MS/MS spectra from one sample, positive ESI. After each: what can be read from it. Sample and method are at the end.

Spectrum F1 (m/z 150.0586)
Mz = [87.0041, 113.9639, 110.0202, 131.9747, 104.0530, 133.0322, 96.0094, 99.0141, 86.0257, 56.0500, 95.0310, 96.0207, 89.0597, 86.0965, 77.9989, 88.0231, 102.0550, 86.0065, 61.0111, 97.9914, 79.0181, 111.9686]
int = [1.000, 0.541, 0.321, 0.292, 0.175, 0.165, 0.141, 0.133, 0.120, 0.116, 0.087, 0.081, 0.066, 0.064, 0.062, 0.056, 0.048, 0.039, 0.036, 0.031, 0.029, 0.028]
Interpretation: The ion is C5H12NO2S+. Much of the strong signal is not assigned to this ion. Eluted at 0.3 min.

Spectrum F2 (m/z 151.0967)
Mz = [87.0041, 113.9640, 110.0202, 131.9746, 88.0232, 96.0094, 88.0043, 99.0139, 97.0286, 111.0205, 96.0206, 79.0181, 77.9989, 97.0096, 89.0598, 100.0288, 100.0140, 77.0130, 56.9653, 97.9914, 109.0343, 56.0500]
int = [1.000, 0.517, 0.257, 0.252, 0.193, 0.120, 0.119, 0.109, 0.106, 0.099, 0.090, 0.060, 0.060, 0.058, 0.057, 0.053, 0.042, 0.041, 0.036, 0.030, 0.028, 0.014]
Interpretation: Tentative composition C6H15O4+. Much of the strong signal is not assigned to this ion. Eluted at 0.2 min.

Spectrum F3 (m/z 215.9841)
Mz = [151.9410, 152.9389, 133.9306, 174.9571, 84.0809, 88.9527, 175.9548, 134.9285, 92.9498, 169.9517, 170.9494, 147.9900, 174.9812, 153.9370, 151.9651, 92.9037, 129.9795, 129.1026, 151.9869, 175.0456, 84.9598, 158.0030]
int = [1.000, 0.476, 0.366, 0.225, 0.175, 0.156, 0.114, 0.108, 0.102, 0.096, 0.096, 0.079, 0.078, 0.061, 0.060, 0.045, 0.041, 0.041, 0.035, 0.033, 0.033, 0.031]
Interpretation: Likely inorganic or metal-containing ion. This scan alone may not settle the call. Eluted at 0.4 min.

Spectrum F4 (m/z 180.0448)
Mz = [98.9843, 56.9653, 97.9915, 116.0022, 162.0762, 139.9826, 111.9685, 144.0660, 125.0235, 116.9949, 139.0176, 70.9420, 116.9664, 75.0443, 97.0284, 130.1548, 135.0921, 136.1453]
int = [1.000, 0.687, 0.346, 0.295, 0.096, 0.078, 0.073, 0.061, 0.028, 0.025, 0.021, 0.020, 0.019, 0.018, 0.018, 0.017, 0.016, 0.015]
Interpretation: Reads as calcium adduct ion (CaC6H10N3O+). Eluted at 0.1 min.

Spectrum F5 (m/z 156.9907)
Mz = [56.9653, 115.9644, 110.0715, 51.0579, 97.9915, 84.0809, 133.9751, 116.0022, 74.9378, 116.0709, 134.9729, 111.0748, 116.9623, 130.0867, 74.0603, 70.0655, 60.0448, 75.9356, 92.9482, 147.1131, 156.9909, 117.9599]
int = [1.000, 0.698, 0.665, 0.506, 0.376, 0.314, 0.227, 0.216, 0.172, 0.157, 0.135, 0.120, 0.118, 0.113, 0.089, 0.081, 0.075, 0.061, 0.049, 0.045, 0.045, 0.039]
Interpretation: Likely inorganic or metal-containing ion. This scan alone may not settle the call. Eluted at 0.4 min.

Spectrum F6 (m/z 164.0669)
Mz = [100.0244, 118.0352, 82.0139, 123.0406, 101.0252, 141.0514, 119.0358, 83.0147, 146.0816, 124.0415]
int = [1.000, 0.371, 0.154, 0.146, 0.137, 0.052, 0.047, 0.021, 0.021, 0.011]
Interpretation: Reads as magnesium adduct ion (MgC6H10N3O+). Eluted at 0.4 min.

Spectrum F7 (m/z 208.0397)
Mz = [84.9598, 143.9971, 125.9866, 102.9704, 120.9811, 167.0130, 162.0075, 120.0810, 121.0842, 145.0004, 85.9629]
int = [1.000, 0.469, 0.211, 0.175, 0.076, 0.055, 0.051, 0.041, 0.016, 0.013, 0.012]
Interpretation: Reads as calcium adduct ion (CaC7H10N3O2+). Eluted at 0.3 min.

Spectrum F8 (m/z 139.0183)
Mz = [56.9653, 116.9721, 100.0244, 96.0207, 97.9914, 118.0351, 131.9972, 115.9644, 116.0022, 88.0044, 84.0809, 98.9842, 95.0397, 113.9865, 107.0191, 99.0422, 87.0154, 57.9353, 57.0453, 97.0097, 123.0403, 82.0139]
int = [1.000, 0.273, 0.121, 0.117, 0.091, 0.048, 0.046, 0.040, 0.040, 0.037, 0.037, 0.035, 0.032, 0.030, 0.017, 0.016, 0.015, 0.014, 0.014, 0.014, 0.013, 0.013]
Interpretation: Likely inorganic or metal-containing ion. Eluted at 0.4 min.

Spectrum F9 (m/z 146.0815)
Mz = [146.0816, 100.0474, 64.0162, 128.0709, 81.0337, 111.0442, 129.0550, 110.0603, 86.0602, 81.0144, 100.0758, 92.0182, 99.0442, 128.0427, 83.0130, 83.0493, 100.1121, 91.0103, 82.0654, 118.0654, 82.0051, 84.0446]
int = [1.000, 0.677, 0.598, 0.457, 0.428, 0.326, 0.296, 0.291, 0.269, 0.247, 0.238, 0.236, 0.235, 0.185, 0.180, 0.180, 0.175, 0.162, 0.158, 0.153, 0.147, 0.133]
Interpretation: The ion is C6H12NO3+. Eluted at 0.3 min.
Fragment ions: 146.0816 C6H12NO3+ (precursor) | 129.0550 C6H9O3+ (NH3 lost) | 128.0709 C6H10NO2+ (H2O lost) | 111.0442 C6H7O2+ (H2O + NH3 lost) | 110.0603 C6H8NO+ (2 H2O lost) | 100.0758 C5H10NO+ (CH2O2 lost) | 99.0442 C5H7O2+ (CH5NO lost) | 86.0602 C4H8NO+ (C2H4O2 lost) | 84.0446 C4H6NO+ (C2H6O2 lost) | 83.0493 C5H7O+ (CH5NO2 lost) | 83.0130 C4H3O2+ (C2H9NO lost) | 82.0654 C5H8N+ (CH2O2 + H2O lost) | 82.0051 C4H2O2+• | 81.0337 C5H5O+ (CH7NO2 lost)

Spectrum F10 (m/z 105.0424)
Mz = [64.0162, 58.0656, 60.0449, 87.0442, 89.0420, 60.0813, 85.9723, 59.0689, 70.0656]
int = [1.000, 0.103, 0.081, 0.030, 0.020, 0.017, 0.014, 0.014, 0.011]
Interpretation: Fragments with one fitting formula: 60.0449 C2H6NO+. Eluted at 0.3 min.

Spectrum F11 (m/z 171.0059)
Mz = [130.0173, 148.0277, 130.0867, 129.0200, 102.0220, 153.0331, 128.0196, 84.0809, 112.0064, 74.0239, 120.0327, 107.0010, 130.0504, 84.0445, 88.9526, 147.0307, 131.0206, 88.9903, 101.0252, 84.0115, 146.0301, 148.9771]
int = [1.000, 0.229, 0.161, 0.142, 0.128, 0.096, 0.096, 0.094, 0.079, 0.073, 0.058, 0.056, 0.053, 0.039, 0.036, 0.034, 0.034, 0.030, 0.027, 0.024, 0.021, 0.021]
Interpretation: Fragments with one fitting formula: 74.0239 C2H4NO2+. Eluted at 0.4 min.

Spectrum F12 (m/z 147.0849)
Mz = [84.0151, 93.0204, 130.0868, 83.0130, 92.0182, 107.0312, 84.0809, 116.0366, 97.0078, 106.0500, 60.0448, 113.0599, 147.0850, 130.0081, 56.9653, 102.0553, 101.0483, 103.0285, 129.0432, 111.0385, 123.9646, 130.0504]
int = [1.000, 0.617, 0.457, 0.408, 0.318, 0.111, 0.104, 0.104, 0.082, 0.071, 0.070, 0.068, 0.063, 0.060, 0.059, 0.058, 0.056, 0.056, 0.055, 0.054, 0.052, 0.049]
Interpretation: Tentative composition C6H12NO3+. The selected precursor is its M+1 isotope peak. Eluted at 0.3 min.

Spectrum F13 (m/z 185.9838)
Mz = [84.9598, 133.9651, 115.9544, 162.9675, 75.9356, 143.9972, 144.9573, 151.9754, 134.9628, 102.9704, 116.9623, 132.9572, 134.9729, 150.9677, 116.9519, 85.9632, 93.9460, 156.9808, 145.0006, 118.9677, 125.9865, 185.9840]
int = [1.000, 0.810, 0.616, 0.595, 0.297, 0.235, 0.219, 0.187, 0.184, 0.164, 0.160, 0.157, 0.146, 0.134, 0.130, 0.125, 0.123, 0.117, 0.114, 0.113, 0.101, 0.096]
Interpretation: Likely inorganic or metal-containing ion. Eluted at 0.4 min.

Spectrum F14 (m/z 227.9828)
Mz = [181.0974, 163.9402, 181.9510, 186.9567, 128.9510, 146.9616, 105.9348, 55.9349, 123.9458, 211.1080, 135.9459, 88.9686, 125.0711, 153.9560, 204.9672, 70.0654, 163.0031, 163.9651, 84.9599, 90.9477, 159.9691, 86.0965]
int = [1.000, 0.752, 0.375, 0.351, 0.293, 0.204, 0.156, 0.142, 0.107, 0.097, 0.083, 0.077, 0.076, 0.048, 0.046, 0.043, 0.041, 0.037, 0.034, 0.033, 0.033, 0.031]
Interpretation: Likely inorganic or metal-containing ion. Eluted at 0.3 min.

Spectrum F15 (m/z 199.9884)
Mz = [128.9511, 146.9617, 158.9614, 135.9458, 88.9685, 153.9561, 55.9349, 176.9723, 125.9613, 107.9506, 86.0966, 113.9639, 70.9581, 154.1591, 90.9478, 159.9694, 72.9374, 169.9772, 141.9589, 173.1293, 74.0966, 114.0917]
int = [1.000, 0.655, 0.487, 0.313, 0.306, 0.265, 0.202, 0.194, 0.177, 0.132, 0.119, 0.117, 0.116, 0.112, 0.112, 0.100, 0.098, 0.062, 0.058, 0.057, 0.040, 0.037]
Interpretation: Likely inorganic or metal-containing ion. Eluted at 0.1 min.

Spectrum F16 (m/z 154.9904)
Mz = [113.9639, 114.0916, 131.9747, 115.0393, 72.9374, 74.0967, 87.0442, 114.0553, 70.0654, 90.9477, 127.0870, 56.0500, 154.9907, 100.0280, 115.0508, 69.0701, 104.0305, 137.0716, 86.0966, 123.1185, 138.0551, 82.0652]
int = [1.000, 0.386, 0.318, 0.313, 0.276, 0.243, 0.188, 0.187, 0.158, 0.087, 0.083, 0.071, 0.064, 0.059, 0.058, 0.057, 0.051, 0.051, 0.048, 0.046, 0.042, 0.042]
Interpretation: Reads as iron adduct ion (FeC4H7N2O+). Eluted at 0.2 min.

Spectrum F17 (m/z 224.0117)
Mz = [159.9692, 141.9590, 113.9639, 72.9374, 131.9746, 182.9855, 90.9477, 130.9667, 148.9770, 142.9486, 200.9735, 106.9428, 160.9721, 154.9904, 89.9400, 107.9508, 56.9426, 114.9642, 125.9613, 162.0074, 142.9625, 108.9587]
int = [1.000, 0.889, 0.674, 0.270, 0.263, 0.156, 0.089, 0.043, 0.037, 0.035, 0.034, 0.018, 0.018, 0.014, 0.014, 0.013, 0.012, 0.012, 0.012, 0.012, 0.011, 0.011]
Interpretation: Likely inorganic or metal-containing ion. Eluted at 0.1 min.

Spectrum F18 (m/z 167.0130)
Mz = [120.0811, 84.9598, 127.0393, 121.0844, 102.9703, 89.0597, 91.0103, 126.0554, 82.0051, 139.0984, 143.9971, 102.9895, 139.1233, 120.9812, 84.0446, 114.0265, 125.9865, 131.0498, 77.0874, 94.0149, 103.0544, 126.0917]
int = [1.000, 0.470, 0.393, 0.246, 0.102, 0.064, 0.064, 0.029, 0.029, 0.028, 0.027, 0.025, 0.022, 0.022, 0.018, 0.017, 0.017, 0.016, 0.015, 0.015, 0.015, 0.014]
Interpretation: Reads as calcium adduct ion (CaC5H7N2O2+). This scan alone may not settle the call. Eluted at 0.3 min.

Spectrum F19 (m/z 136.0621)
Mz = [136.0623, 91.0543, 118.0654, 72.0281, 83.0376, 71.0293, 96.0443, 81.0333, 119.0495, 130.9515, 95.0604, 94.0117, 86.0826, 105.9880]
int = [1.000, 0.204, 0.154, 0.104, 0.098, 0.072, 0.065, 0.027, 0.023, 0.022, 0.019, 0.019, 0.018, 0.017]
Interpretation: Tentative composition C5H6N5+. Eluted at 0.3 min.

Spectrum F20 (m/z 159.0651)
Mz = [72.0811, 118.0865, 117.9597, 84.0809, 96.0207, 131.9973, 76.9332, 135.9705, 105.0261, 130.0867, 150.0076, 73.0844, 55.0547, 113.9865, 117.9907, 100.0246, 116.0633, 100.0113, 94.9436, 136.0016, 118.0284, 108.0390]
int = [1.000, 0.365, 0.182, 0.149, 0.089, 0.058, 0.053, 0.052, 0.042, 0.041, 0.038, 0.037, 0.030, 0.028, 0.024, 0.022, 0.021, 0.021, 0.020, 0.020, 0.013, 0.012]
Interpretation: Unassigned. Eluted at 0.4 min.

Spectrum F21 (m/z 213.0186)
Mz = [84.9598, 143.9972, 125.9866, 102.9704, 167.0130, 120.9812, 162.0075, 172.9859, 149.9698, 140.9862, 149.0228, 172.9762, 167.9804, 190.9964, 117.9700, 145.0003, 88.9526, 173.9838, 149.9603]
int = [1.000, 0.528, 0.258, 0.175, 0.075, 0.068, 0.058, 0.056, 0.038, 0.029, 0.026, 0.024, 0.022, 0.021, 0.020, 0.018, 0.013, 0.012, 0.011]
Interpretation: Reads as calcium adduct ion (CaC6H9N2O4+). Eluted at 0.4 min.

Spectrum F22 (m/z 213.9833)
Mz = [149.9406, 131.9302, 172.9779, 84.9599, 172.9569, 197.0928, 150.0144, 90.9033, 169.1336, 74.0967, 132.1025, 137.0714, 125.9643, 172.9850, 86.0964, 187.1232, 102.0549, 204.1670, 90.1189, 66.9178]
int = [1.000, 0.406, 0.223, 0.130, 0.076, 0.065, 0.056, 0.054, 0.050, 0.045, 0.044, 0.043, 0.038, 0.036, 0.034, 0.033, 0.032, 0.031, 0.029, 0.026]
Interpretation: Likely inorganic or metal-containing ion. Eluted at 0.1 min.

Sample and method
Source: Staphylococcus aureus
Instrument: Q Exactive
Preparation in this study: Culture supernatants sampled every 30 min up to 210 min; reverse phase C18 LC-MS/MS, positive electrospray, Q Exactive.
Sample metadata: time: 120 min; medium: RPMI + 10% LB; method: C18 reverse phase, positive mode, Q Exactive; material: culture supernatant
Project: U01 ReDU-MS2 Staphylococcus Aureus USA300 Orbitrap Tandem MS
Tags: RPMI, CA-MHB, Exo-metabolomics
